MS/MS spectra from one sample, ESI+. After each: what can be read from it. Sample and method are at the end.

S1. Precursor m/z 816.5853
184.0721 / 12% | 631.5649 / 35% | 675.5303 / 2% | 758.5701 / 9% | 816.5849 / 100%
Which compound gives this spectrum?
Tentative composition C46H84NNaO7P+. Class: Glycerophospholipids. This scan alone may not settle the call. Confidence 0.71. Retention time: 6.7 min.

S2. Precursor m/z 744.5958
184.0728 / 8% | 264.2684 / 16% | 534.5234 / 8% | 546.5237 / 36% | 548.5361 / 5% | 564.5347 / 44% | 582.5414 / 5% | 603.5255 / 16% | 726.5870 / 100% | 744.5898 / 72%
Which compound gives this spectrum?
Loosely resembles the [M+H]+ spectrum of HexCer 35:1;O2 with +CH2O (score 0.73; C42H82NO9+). Ranked ion formulas (unconfirmed): C41H83N3O6P+ (score 0.24, explains 100%). Losses from the precursor: H2O to 726.5870, C6H12O6 to 564.5347. Retention time: 6.7 min.

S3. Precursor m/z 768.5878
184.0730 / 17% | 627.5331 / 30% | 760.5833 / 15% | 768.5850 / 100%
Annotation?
Ion C44H83NO7P+, likely [M+H]+ of C44H82NO7P; structure open. Confidence 0.75. Retention time: 6.8 min.
Peak assignments: m/z 184.0730 C5H15NO4P+; m/z 627.5331 C41H71O4+; m/z 768.5850 precursor

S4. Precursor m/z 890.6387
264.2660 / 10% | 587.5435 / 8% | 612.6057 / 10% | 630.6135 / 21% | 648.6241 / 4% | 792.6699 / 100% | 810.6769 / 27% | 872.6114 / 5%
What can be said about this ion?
A weak lead: SHexCer 42:2;O2, C48H91NO11S, [M+H]+. Confidence 0.64. Retention time: 6.8 min.
Peak assignments: m/z 264.2660 C18H34N+; m/z 587.5435 C36H75O3S+; m/z 630.6135 C42H80NO2+; m/z 648.6241 C42H82NO3+; m/z 792.6699 C48H90NO7+ (loss of H2O4S); m/z 810.6769 C48H92NO8+ (loss of SO3)

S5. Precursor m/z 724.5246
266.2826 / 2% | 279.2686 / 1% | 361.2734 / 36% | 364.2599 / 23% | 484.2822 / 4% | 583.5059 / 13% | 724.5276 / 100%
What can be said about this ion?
A weak lead: PE O-36:5, C41H74NO7P, [M+H]+. Confidence 0.59. Retention time: 6.8 min.
Peak assignments: m/z 266.2826 C18H36N+; m/z 279.2686 C19H35O+; m/z 361.2734 C23H37O3+; m/z 364.2599 C18H39NO4P+; m/z 484.2822 C25H43NO6P+; m/z 583.5059 C39H67O3+; m/z 724.5276 precursor

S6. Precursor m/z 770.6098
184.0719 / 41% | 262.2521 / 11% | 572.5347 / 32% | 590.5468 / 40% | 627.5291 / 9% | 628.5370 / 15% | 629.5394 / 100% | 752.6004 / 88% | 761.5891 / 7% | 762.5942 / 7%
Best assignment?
Losses from the precursor: H2O to 752.6004, C6H12O6 to 590.5468. Retention time: 6.9 min.

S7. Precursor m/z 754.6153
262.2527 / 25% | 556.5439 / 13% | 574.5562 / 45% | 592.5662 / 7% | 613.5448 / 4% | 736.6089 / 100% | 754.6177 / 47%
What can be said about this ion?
A weak lead: HexCer 38:2;O2, C44H83NO8, [M+H]+. Confidence 0.65. Retention time: 6.9 min.
Peak assignments: m/z 262.2527 C18H32N+; m/z 556.5439 C38H70NO+; m/z 574.5562 C38H72NO2+; m/z 592.5662 C38H74NO3+; m/z 736.6089 C44H82NO7+ (loss of H2O); m/z 754.6177 precursor

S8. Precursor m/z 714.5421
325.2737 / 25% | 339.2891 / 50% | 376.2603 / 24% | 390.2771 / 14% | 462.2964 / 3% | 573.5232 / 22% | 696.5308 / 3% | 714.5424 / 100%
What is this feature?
Tentative composition C40H77NO7P+. Retention time: 7.0 min.
Peak assignments: m/z 325.2737 C20H37O3+; m/z 339.2891 C21H39O3+; m/z 462.2964 C23H45NO6P+; m/z 573.5232 C38H69O3+; m/z 696.5308 C40H75NO6P+ (loss of H2O); m/z 714.5424 precursor

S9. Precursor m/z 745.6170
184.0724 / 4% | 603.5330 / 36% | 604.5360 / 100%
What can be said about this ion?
Tentative composition C42H86N2O6P+. Retention time: 7.0 min.

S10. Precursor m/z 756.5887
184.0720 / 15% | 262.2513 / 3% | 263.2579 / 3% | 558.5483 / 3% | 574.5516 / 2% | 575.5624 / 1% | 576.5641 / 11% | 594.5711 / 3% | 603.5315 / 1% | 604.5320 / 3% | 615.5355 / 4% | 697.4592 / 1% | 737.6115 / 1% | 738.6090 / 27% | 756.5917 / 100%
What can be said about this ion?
Tentative composition C43H83NO7P+. Confidence 0.54. Retention time: 7.0 min.
Peak assignments: m/z 184.0720 C5H15NO4P+; m/z 262.2513 C18H32N+; m/z 574.5516 C38H72NO2+; m/z 603.5315 C39H71O4+; m/z 615.5355 C40H71O4+; m/z 756.5917 precursor

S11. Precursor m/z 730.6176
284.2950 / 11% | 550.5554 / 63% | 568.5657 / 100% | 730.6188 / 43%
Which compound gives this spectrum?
Likely the lipid HexCer 36:0;O2 (C42H83NO8, [M+H]+). Confidence 0.81. Retention time: 7.0 min.
Peak assignments: m/z 284.2950 C18H38NO+; m/z 550.5554 C36H72NO2+; m/z 568.5657 C36H74NO3+; m/z 730.6188 precursor

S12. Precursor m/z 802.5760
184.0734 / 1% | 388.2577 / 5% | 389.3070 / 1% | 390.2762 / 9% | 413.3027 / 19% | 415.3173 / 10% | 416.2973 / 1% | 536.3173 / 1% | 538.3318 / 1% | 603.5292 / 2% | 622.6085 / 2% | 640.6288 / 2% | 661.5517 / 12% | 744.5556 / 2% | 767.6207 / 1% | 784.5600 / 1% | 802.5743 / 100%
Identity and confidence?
Tentative composition C47H81NO7P+. Class: Glycerophospholipids. Confidence 0.81. Retention time: 7.1 min.
Peak assignments: m/z 184.0734 C5H15NO4P+; m/z 388.2577 C20H39NO4P+; m/z 415.3173 C27H43O3+; m/z 538.3318 C29H49NO6P+; m/z 784.5600 C47H79NO6P+ (loss of H2O); m/z 802.5743 precursor

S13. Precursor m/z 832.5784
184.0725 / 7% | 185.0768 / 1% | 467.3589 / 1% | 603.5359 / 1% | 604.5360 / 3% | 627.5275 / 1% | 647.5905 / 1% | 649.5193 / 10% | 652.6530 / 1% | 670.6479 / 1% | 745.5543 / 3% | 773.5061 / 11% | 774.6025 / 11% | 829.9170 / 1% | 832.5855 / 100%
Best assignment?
Ion C46H84NNaO8P+, likely [M+Na]+ of C46H84NO8P; structure open. Class: Glycerophospholipids. This scan alone may not settle the call. Confidence 0.72. Retention time: 7.1 min.
Peak assignments: m/z 603.5359 C39H71O4+; m/z 670.6479 C45H84NO2+; m/z 773.5061 C43H75NaO8P+ (loss of C3H9N); m/z 832.5855 precursor

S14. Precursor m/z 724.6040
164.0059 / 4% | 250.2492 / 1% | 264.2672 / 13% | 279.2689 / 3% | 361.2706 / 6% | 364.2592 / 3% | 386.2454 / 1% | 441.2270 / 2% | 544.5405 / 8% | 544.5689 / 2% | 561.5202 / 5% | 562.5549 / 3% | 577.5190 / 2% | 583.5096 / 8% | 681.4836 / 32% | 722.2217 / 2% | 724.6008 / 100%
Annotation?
Tentative composition C43H82NO7+. This scan alone may not settle the call. Retention time: 7.1 min.

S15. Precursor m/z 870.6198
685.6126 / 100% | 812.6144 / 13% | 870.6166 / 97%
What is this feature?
A weak lead: PS 42:3, C48H88NO10P, [M+H]+. Confidence 0.51. Retention time: 7.2 min.
Peak assignments: m/z 685.6126 C45H81O4+; m/z 812.6144 C46H87NO8P+ (loss of C2H2O2); m/z 870.6166 precursor

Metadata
Species: Mus musculus
Study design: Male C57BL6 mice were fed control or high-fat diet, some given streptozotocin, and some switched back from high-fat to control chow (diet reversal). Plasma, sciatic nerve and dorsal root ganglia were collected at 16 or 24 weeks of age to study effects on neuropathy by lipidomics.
Strain: C57BL/6
Time: 16 weeks of age
Treatment: control diet
Material: sciatic nerve
Data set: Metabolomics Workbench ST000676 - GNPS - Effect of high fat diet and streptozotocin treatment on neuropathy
